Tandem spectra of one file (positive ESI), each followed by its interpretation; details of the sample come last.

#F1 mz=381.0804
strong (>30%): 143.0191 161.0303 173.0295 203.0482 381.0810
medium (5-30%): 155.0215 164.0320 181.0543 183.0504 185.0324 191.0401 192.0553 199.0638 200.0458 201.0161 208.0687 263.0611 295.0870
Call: Tentative composition C15H18NaO10+. This scan alone may not settle the call. RT 15 s.

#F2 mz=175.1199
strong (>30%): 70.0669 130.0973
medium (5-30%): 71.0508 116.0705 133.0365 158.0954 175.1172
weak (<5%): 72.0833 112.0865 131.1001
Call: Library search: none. No formula scored well. Low-mass fragments fit 130.0973 C5H12N3O+, 116.0705 C5H10NO2+. RT 16 s.

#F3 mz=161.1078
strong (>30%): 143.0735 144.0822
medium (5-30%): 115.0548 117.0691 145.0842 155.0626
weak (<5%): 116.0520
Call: Likely Tryptamine, NCCc1c[nH]c2ccccc12 (C10H12N2, [M+H]+). RT 77 s.
Annotated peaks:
- 115.0548 C9H7+ (CH6N2 lost)
- 143.0735 C10H9N+•
- 144.0822 C10H10N+ (NH3 lost)
Chance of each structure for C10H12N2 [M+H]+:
- Tryptamine, NCCc1c[nH]c2ccccc12 83%
- not listed 17%

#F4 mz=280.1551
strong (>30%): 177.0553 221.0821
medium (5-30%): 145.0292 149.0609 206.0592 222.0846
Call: Likely Feruloylcholine, COc1cc(C=CC(=O)OCC[N+](C)(C)C)ccc1O (C15H22NO4, [M]+). RT 175 s.
Annotated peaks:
- 145.0292 C9H5O2+
- 149.0609 C9H9O2+
- 177.0553 C10H9O3+ feruloyl acylium
- 206.0592 C11H10O4+•
- 221.0821 C12H13O4+ (C3H9N lost)
Chance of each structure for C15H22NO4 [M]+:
- Feruloylcholine, COc1cc(C=CC(=O)OCC[N+](C)(C)C)ccc1O 77%
- COc1ccc(C=CC(=O)OCC[N+](C)(C)C)cc1O 5%
- not listed 18%

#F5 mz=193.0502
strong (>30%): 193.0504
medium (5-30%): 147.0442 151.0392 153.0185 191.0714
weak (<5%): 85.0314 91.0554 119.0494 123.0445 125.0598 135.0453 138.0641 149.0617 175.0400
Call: Ion formula C10H9O4+; adduct and structure open. RT 252 s.
Annotated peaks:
- 91.0554 C7H7+
- 119.0494 C8H7O+ (C2H2O3 lost)
- 123.0445 C7H7O2+ (C3H2O2 lost)
- 135.0453 C8H7O2+ (C2H2O2 lost)
- 147.0442 C9H7O2+ (CH2O2 lost)
- 151.0392 C8H7O3+ (C2H2O lost)
- 153.0185 C7H5O4+ (C3H4 lost)
- 175.0400 C10H7O3+ (H2O lost)
- 193.0504 C10H9O4+ precursor

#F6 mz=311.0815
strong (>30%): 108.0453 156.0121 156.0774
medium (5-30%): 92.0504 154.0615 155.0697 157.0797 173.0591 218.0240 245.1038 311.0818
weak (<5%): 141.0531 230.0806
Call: Likely Sulfadimethoxine, COc1cc(NS(=O)(=O)c2ccc(N)cc2)nc(OC)n1 (C12H14N4O4S, [M+H]+). RT 261 s.
Annotated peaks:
- 92.0504 C6H6N+
- 108.0453 C6H6NO+
- 154.0615 C6H8N3O2+
- 156.0121 C6H6NO2S+
- 156.0774 C6H10N3O2+
- 218.0240 C6H8N3O4S+ (C6H7N lost)
- 245.1038 C12H13N4O2+ (H2O2S lost)
- 311.0818 C12H15N4O4S+ precursor
Chance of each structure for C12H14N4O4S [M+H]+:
- Sulfadimethoxine, COc1cc(NS(=O)(=O)c2ccc(N)cc2)nc(OC)n1 79%
- sulphamoprine, COc1cc(OC)nc(NS(=O)(=O)c2ccc(N)cc2)n1 9%
- Sulfadoxine, COc1ncnc(NS(=O)(=O)c2ccc(N)cc2)c1OC 5%
- not listed 7%

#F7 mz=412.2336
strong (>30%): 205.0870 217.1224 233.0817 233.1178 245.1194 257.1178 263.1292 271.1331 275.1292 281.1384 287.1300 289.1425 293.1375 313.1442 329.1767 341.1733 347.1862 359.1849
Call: C21H34NO7+; most likely C21H30O7 as [M+NH4]+. No structure assigned. RT 267 s.

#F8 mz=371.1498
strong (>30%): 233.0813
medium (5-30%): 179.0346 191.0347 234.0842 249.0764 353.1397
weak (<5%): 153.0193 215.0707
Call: C21H23O6+; most likely C21H22O6 as [M+H]+. No structure assigned. RT 363 s.
Annotated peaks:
- 153.0193 C7H5O4+
- 179.0346 C9H7O4+
- 191.0347 C10H7O4+
- 215.0707 C13H11O3+
- 233.0813 C13H13O4+
- 249.0764 C13H13O5+
- 353.1397 C21H21O5+ (H2O lost)

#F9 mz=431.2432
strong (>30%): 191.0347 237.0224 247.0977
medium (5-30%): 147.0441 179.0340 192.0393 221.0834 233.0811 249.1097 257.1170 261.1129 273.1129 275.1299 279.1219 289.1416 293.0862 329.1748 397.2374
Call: Tentative composition C25H35O6+. RT 396 s.
Annotated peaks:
- 147.0441 C9H7O2+
- 179.0340 C9H7O4+
- 191.0347 C10H7O4+
- 233.0811 C13H13O4+
- 247.0977 C14H15O4+
- 261.1129 C15H17O4+
- 273.1129 C16H17O4+
- 275.1299 C16H19O4+
- 329.1748 C20H25O4+

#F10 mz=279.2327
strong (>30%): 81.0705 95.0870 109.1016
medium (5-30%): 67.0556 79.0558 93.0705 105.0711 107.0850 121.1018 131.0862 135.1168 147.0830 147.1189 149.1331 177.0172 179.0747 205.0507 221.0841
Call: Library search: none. No formula scored well. Low-mass fragments fit 149.1331 C11H17+, 135.1168 C10H15+, 121.1018 C9H13+, 109.1016 C8H13+, 105.0711 C8H9+, 93.0705 C7H9+, 81.0705 C6H9+. RT 425 s.

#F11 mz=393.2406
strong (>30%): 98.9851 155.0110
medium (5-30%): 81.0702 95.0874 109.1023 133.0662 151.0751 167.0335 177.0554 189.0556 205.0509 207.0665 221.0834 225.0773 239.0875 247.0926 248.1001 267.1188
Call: Tentative composition C19H38O6P+. RT 445 s.
Annotated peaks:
- 81.0702 C6H9+
- 98.9851 H4O4P+
- 109.1023 C8H13+
- 133.0662 C9H9O+
- 151.0751 C9H11O2+
- 155.0110 C3H8O5P+
- 177.0554 C10H9O3+
Chance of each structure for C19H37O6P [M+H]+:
- CPA(16:0/0:0), CCCCCCCCCCCCCCCC(=O)OCC1COP(=O)(O)O1 44%
- not listed 56%

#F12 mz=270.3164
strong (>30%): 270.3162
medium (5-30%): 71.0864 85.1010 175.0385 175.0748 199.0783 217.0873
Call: Ion formula C18H40N+; adduct and structure open. RT 472 s.

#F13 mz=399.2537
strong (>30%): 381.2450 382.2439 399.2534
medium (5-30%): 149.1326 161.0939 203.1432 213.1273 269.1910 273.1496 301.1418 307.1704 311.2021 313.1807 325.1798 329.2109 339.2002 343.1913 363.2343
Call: C25H35O4+; most likely C25H34O4 as [M+H]+. No structure assigned. RT 486 s.
Annotated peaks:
- 149.1326 C11H17+
- 203.1432 C14H19O+
- 213.1273 C15H17O+
- 269.1910 C19H25O+
- 273.1496 C17H21O3+
- 311.2021 C21H27O2+ (C4H8O2 lost)
- 313.1807 C20H25O3+ (C5H10O lost)
- 325.1798 C21H25O3+ (C4H10O lost)
- 343.1913 C21H27O4+ (C4H8 lost)
- 363.2343 C25H31O2+ (2 H2O lost)
- 381.2450 C25H33O3+ (H2O lost)
- 399.2534 C25H35O4+ precursor

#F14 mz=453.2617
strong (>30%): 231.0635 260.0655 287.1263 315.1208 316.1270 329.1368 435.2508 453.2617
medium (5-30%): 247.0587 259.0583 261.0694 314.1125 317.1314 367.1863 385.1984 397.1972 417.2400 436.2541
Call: Tentative composition C26H38NaO5+. RT 538 s.
Annotated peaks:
- 231.0635 C11H12NaO4+
- 247.0587 C11H12NaO5+
- 259.0583 C12H12NaO5+
- 260.0655 C12H13NaO5+•
- 287.1263 C15H20NaO4+
- 314.1125 C16H19NaO5+•
- 315.1208 C16H20NaO5+
- 329.1368 C17H22NaO5+
- 385.1984 C21H30NaO5+ (C5H8 lost)
- 435.2508 C26H36NaO4+ (H2O lost)
- 453.2617 C26H38NaO5+ precursor

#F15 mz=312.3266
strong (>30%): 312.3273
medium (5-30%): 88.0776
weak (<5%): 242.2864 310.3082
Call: Ion formula C20H42NO+; adduct and structure open. This scan alone may not settle the call. RT 564 s.

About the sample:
Source given for the study: food fermentation metagenome
Mass spectrometer: maXis
Preparation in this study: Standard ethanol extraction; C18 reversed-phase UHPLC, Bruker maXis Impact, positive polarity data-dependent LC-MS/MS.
Dose: 10 uL injection
Food description: Styrian Golding hops pellet
Method: maXis Impact, C18 RP-UHPLC, positive mode LC-MS/MS
Extract: ethanol
Material: Grain_mixtures_zoo_foods_other_plant
Title: GFOP - Food - Plate4 fermented
